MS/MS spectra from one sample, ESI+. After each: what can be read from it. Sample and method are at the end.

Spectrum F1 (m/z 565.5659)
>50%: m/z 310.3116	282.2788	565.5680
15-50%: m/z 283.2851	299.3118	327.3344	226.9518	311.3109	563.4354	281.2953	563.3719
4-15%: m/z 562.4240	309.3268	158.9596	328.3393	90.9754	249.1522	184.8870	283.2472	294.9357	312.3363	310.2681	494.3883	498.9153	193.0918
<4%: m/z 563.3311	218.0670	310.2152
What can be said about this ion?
C36H73N2O2+; most likely C36H72N2O2 as [M+H]+. No structure assigned. Observed at 539 s.
Fragment ions: 281.2953: C18H37N2+ | 282.2788: C18H36NO+ | 309.3268: C20H41N2+ | 310.3116: C20H40NO+ | 327.3344: C20H43N2O+ | 565.5680: precursor
Structure candidates for C36H72N2O2 [M+H]+, most likely first: N-[2-(hexadecanoylamino)ethyl]octadecanamide, CCCCCCCCCCCCCCCCCC(=O)NCCNC(=O)CCCCCCCCCCCCCCC 21% | N-[4-(hexadecanoylamino)butyl]hexadecanamide, CCCCCCCCCCCCCCCC(=O)NCCCCNC(=O)CCCCCCCCCCCCCCC 15% | not listed 64%

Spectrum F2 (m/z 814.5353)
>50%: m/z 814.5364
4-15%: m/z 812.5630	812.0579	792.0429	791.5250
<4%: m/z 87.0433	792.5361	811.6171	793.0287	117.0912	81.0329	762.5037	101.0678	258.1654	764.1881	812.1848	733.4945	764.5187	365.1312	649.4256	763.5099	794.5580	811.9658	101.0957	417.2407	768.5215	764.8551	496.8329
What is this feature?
Fragments with one fitting formula: 117.0912 C6H13O2+, 87.0433 C4H7O2+. Observed at 541 s.

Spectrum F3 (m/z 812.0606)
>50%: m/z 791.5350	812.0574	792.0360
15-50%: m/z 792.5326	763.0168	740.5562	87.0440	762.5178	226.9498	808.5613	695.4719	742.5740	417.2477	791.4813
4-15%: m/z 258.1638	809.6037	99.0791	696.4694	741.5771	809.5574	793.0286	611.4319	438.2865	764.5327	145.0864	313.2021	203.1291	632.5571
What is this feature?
Fragments with one fitting formula: 145.0864 C7H13O3+, 87.0440 C4H7O2+. Observed at 542 s.

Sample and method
Sample origin: Homo sapiens
MS platform: maXis
Material: feces
Title: Danone fermentation study
